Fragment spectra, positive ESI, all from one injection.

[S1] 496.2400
Top, >50% | 496.2381 [C20H35N5NaO8+ precursor] 383.1544 [C14H24N4NaO7+]
High, 20-50% | 254.1108 [C9H17N3NaO4+]
Mid, 5-20% | 236.1010 [C9H15N3NaO3+] 165.0274 [C5H6N2NaO3+]
Low, <5% | 152.8120 219.0744 [C9H12N2NaO3+] 278.7870 208.1308 [C10H19NNaO2+] 240.2608 169.8820 307.1981 [C12H27N4O5+] 128.1380
Annotation?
Best ion formula, uncertain: C20H35N5NaO8+. Another ion of the same compound would help confirm this. Confidence 0.63. RT 106 s.

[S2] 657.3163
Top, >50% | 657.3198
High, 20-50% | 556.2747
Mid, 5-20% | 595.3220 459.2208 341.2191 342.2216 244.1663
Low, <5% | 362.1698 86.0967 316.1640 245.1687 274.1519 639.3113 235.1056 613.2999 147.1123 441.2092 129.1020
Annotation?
Low-mass fragments fit 129.1020 C6H13N2O+, 86.0967 C5H12N+. No formula scored well. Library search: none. RT 134 s.

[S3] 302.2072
Top, >50% | 86.0966 [C5H12N+] 185.1649 [C10H21N2O+]
High, 20-50% | 213.1603 [C11H21N2O2+]
Mid, 5-20% | 189.1235 [C8H17N2O3+] 102.0914 [C5H12NO+]
Low, <5% | 123.1171
Identity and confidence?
[M+H]+ of C14H27N3O4; a weak lead is Ile-Val-Ala, CCC(C)C(N)C(=O)NC(C(=O)NC(C)C(=O)O)C(C)C or something close to it. Confidence 0.50. RT 53 s.
Possible structures for C14H27N3O4 [M+H]+ (probability): Ile-Val-Ala, CCC(C)C(N)C(=O)NC(C(=O)NC(C)C(=O)O)C(C)C (23%); Val-Ile-Ala, CCC(C)C(NC(=O)C(N)C(C)C)C(=O)NC(C)C(=O)O (4%); Leu-Val-Ala, CC(C)CC(N)C(=O)NC(C(=O)NC(C)C(=O)O)C(C)C (3%); something else (70%)

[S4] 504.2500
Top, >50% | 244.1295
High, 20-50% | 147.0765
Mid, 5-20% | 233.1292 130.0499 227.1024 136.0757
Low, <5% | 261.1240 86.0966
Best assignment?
Low-mass fragments fit 147.0765 C5H11N2O3+, 136.0757 C8H10NO+, 130.0499 C5H8NO3+. Ranked ion formulas (unconfirmed): C29H34N3O5+ (100% of fragment height). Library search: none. RT 118 s.

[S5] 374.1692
Top, >50% | 374.1690 [C17H25N3NaO5+ precursor]
High, 20-50% | 86.0966 [C5H12N+] 158.0579 [C8H9NNaO+]
Mid, 5-20% | 199.1806 [C11H23N2O+] 227.1757 [C12H23N2O2+] 98.0215 [C2H5NNaO2+]
Low, <5% | 267.1191 299.1369 [C15H20N2NaO3+] 147.0762 [C5H11N2O3+] 148.0607 [C5H10NO4+] 261.1437 148.0797 204.9802 320.9038 84.0810 287.9631
What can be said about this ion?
[M+Na]+ of C17H25N3O5; a weak lead is Tyr-Leu-Gly, CC(C)CC(NC(=O)C(N)Cc1ccc(O)cc1)C(=O)NCC(=O)O or something close to it. Confidence 0.50. RT 81 s.
Possible structures for C17H25N3O5 [M+Na]+ (probability): Tyr-Leu-Gly, CC(C)CC(NC(=O)C(N)Cc1ccc(O)cc1)C(=O)NCC(=O)O (10%); something else (90%)

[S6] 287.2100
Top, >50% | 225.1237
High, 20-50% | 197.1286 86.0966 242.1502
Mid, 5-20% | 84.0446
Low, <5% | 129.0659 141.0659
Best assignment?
Low-mass fragments fit 86.0966 C5H12N+, 84.0446 C4H6NO+. No formula scored well. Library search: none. RT 73 s.

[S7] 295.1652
Top, >50% | 86.0966 [C5H12N+]
High, 20-50% | 120.0808 [C8H10N+]
Mid, 5-20% | 166.0863 [C9H12NO2+] 231.1130 [C13H15N2O2+] 182.0811 [C9H12NO3+] 84.0446 [C4H6NO+] 277.1186
Low, <5% | 136.0756 [C8H10NO+] 165.0550 [C9H9O3+] 295.1656 [C15H23N2O4+ precursor]
What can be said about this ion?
[M+H]+ of C15H22N2O4; a weak lead is H-Leu-Tyr-OH, CC(C)CC(N)C(=O)NC(Cc1ccc(O)cc1)C(=O)O or something close to it. Class: Carboxylic acids and derivatives. Confidence 0.56. RT 78 s.
Possible structures for C15H22N2O4 [M+H]+ (probability): H-Leu-Tyr-OH, CC(C)CC(N)C(=O)NC(Cc1ccc(O)cc1)C(=O)O (56%); Ile-Tyr, CCC(C)C(N)C(=O)NC(Cc1ccc(O)cc1)C(=O)O (11%); something else (33%)

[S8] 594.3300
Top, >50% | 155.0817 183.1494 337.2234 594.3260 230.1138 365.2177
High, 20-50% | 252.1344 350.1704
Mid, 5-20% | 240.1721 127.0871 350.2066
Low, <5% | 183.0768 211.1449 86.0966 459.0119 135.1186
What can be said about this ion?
Low-mass fragments fit 155.0817 C7H11N2O2+, 127.0871 C6H11N2O+. No formula scored well. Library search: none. RT 117 s.

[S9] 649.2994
Top, >50% | 649.3006 [C36H42N4NaO6+ precursor]
High, 20-50% | 550.2335
Mid, 5-20% | 447.2038
Low, <5% | 301.2343 333.6524 313.3815 637.4200 91.9092 229.1553 [C11H21N2O3+] 113.0682 [C3H10N2NaO+]
Identity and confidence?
Best ion formula, uncertain: C36H42N4NaO6+. A better scan would help confirm this. Confidence 0.70. RT 170 s.

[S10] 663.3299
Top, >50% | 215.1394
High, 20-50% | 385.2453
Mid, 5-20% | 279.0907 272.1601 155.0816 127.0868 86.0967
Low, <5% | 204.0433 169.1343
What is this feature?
Best ion formula, uncertain: C29H44N9O9+. The selected precursor is its M+1 isotope peak. Confidence 0.55. RT 122 s.

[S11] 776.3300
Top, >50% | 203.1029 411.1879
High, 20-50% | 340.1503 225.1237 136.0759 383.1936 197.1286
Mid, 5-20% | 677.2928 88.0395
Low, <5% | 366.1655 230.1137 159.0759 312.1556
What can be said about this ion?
Low-mass fragments fit 136.0759 C8H10NO+, 88.0395 C3H6NO2+. No formula scored well. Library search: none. RT 145 s.

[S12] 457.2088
Top, >50% | 393.2112 [C17H30N4NaO5+] 294.1423 [C12H21N3NaO4+] 457.2095 [C18H34N4NaO6S+ precursor]
High, 20-50% | 366.1883 [C17H29NNaO6+]
Mid, 5-20% | 358.1408 [C13H25N3NaO5S+] 169.1335 [C9H17N2O+] 170.1374 267.1194 86.0966 [C5H12N+]
Low, <5% | 287.1793 [C14H27N2O2S+] 197.1288 [C10H17N2O2+] 310.1729 [C13H25N3NaO4+]
What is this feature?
Best ion formula, uncertain: C18H34N4NaO6S+. Another ion of the same compound would help confirm this. Confidence 0.81. RT 118 s.

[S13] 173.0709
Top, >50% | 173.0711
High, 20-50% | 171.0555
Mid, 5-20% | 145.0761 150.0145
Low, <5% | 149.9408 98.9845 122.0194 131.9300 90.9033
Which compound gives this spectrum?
Composition C10H9N2O+; not identified further. RT 154 s.

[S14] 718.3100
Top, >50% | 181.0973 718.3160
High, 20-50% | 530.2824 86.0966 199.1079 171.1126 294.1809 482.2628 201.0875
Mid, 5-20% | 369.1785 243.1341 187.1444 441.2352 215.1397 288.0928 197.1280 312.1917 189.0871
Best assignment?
Low-mass fragments fit 171.1126 C8H15N2O2+, 86.0966 C5H12N+. No formula scored well. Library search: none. RT 117 s.

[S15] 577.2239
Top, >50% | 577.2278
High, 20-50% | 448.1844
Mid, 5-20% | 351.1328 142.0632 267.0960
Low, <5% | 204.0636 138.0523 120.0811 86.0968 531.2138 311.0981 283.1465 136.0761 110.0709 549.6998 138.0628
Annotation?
Low-mass fragments fit 136.0761 C8H10NO+, 120.0811 C8H10N+, 110.0709 C5H8N3+, 86.0968 C5H12N+. No formula scored well. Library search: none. RT 130 s.

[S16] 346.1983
Top, >50% | 86.0966 [C5H12N+]
High, 20-50% | 201.1236 [C9H17N2O3+] 229.1184 [C10H17N2O4+]
Mid, 5-20% | 233.1142 [C9H17N2O5+] 187.1078 [C8H15N2O3+] 215.1037 [C9H15N2O4+] 118.0869 [C5H12NO2+] 183.1131 [C9H15N2O2+]
Low, <5% | 169.0973 [C8H13N2O2+] 247.1299
Identity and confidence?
[M+H]+ of C15H27N3O6; a weak lead is Leu-Asp-Val, CC(C)CC(N)C(=O)NC(CC(=O)O)C(=O)NC(C(=O)O)C(C)C or something close to it. Confidence 0.51. RT 113 s.
Possible structures for C15H27N3O6 [M+H]+ (probability): Leu-Asp-Val, CC(C)CC(N)C(=O)NC(CC(=O)O)C(=O)NC(C(=O)O)C(C)C (22%); Ile-Asp-Val, CCC(C)C(N)C(=O)NC(CC(=O)O)C(=O)NC(C(=O)O)C(C)C (4%); something else (74%)

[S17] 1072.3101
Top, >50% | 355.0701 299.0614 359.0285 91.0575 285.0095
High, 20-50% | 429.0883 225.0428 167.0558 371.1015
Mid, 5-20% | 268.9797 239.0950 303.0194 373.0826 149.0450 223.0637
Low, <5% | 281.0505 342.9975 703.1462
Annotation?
Reads as siloxane background ion. Confidence 0.95. RT 339 s.

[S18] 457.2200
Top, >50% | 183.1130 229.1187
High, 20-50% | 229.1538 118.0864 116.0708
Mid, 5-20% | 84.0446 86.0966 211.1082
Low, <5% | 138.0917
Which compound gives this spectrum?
Low-mass fragments fit 118.0864 C5H12NO2+, 116.0708 C5H10NO2+, 86.0966 C5H12N+, 84.0446 C4H6NO+. No formula scored well. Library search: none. RT 60 s.

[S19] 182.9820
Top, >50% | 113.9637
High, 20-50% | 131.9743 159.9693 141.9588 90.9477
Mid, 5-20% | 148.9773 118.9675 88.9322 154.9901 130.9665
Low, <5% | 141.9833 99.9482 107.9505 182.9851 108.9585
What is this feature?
Reads as inorganic or metal-containing ion. Confidence 0.80. RT 324 s.

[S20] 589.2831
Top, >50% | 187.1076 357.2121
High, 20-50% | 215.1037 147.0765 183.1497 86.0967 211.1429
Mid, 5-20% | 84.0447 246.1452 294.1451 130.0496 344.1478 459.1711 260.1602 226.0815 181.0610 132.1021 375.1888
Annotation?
Low-mass fragments fit 147.0765 C5H11N2O3+, 132.1021 C6H14NO2+, 130.0496 C5H8NO3+, 86.0967 C5H12N+, 84.0447 C4H6NO+. No formula scored well. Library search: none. RT 120 s.

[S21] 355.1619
Top, >50% | 110.0714 [C5H8N3+] 222.1240 [C11H16N3O2+]
High, 20-50% | 355.1621 [C15H23N4O6+ precursor] 337.1508 [C15H21N4O5+] 250.1189 [C12H16N3O3+]
Mid, 5-20% | 268.1292 [C12H18N3O4+]
Low, <5% | 194.1289
Identity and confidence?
Likely formula C15H22N4O6 ([M+H]+, ion C15H23N4O6+). Confidence 0.72. RT 108 s.

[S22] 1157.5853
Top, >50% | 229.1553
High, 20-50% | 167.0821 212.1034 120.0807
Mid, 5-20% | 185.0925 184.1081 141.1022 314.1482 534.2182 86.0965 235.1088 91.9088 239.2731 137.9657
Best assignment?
Low-mass fragments fit 167.0821 C8H11N2O2+, 141.1022 C7H13N2O+, 120.0807 C8H10N+, 86.0965 C5H12N+. No formula scored well. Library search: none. RT 175 s.

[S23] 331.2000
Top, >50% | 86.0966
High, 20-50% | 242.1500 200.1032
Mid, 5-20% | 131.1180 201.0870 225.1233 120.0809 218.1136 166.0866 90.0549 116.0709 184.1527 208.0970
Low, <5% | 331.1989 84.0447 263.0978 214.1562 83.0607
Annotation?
Low-mass fragments fit 166.0866 C9H12NO2+, 131.1180 C6H15N2O+, 120.0809 C8H10N+, 116.0709 C5H10NO2+, 90.0549 C3H8NO2+, 86.0966 C5H12N+. No formula scored well. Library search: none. RT 38 s.

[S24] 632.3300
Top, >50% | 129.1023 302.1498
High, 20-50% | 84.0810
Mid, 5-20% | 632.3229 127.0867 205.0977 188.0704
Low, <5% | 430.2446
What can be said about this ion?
Low-mass fragments fit 129.1023 C6H13N2O+, 127.0867 C6H11N2O+, 84.0810 C5H10N+. Ranked ion formulas (unconfirmed): C34H47N3NaO7+ (97% of fragment height). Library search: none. RT 133 s.

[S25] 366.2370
Top, >50% | 366.2368 [C17H33N3NaO4+ precursor]
High, 20-50% | 267.1680 [C12H24N2NaO3+]
Mid, 5-20% | 110.0714 [C5H8N3+] 253.1527 [C11H22N2NaO3+] 223.1275 140.0682 [C5H11NNaO2+] 154.0838 [C6H13NNaO2+] 111.0749 251.1224
Low, <5% | 164.0684 [C7H11NNaO2+] 222.1244 269.1329 116.0706 [C5H10NO2+] 108.0785 [C5H11NNa+] 251.1484 86.0966 [C5H12N+] 268.1315 111.0682
Best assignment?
Likely formula C17H33N3O4 ([M+Na]+, ion C17H33N3NaO4+). A better scan would help confirm this. Confidence 0.92. RT 141 s.

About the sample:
Instrument: Q Exactive
Run type: medium control
Medium: LB agar
Project: Pseud Bac timecourse 2
